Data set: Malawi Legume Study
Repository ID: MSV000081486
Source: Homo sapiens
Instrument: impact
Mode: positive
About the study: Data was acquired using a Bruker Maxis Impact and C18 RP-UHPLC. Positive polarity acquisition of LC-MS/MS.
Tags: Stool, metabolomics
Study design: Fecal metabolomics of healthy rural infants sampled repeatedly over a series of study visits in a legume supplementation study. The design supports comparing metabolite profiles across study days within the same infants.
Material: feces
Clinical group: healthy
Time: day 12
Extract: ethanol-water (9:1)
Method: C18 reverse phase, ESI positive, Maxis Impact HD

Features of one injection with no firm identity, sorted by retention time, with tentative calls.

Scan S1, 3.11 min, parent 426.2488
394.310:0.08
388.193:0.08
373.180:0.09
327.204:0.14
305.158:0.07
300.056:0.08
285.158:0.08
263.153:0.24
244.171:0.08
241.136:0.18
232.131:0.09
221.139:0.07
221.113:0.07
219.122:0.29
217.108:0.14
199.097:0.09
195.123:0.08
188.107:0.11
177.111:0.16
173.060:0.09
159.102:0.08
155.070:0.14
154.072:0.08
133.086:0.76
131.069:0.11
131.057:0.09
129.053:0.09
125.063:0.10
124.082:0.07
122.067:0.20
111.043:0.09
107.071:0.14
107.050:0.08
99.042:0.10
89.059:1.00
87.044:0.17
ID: Small ions: 89.059 C4H9O2+, 87.044 C4H7O2+. Possible markers: 89.059 (polyethylene glycol unit).

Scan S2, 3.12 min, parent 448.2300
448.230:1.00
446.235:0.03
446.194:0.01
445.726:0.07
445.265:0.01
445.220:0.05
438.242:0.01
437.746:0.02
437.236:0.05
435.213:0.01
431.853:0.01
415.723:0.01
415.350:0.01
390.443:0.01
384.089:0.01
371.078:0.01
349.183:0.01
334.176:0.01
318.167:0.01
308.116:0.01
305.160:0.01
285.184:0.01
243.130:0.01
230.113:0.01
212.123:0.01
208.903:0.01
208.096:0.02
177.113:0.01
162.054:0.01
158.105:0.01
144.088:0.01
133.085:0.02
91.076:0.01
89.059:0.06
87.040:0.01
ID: Small ions: 91.076 C4H11O2+, 89.059 C4H9O2+. Possible markers: 89.059 (polyethylene glycol unit).

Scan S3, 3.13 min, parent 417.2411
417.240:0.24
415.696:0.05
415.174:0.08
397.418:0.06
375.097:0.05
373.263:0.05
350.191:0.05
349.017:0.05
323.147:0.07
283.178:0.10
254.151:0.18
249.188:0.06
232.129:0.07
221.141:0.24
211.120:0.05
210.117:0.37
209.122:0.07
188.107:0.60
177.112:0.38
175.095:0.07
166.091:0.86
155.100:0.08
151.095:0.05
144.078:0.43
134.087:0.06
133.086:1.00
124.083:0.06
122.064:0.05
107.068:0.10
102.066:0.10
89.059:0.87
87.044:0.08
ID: Small ions: 89.059 C4H9O2+, 87.044 C4H7O2+. Possible markers: 89.059 (polyethylene glycol unit).

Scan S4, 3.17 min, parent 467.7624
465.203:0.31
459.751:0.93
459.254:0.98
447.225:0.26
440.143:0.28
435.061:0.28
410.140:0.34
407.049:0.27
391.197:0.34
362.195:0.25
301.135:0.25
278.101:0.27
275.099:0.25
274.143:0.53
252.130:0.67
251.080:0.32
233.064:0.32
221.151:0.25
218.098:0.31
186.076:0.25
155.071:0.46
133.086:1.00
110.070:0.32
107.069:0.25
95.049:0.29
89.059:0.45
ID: Small ions: 107.069 C4H11O3+, 89.059 C4H9O2+. Possible markers: 89.059 (polyethylene glycol unit).

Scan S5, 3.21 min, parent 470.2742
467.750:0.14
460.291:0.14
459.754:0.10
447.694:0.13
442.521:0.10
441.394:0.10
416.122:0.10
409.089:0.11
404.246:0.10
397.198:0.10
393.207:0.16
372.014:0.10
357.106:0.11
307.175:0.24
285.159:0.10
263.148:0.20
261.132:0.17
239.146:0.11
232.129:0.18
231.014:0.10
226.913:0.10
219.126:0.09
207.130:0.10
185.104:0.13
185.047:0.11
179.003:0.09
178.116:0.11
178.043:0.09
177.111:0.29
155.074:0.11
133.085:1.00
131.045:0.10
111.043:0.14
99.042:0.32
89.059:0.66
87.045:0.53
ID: Small ions: 89.059 C4H9O2+, 87.045 C4H7O2+. Possible markers: 89.059 (polyethylene glycol unit).

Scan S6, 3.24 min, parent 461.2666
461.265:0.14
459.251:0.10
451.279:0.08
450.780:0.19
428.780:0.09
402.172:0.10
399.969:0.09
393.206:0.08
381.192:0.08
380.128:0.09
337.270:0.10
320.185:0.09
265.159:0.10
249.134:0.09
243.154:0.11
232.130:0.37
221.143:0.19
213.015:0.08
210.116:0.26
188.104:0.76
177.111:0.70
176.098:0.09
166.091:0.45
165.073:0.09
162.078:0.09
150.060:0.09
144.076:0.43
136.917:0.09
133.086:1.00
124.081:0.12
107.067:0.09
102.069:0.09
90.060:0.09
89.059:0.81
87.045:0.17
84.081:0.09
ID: Small ions: 89.059 C4H9O2+, 87.045 C4H7O2+, 84.081 C5H10N+. Possible markers: 89.059 (polyethylene glycol unit).

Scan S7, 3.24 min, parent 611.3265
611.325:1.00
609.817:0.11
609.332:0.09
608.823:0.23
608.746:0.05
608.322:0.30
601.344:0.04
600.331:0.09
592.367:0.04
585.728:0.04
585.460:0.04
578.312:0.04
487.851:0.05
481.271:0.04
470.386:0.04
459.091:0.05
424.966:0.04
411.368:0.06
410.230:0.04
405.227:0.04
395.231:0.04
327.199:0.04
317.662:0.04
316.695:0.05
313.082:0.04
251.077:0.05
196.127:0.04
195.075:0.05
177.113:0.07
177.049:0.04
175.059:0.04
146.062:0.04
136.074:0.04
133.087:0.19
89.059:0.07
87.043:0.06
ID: Small ions: 89.059 C4H9O2+, 87.043 C4H7O2+. Possible markers: 89.059 (polyethylene glycol unit).

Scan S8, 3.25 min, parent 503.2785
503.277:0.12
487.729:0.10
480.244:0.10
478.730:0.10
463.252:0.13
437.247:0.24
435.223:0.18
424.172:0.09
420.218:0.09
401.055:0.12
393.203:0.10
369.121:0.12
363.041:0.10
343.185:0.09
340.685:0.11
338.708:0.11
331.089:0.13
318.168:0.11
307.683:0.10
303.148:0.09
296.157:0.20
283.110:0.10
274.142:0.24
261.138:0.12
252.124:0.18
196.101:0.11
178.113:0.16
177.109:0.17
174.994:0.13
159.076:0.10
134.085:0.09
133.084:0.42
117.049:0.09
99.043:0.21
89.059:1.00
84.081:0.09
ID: Small ions: 89.059 C4H9O2+, 84.081 C5H10N+. Possible markers: 89.059 (polyethylene glycol unit).
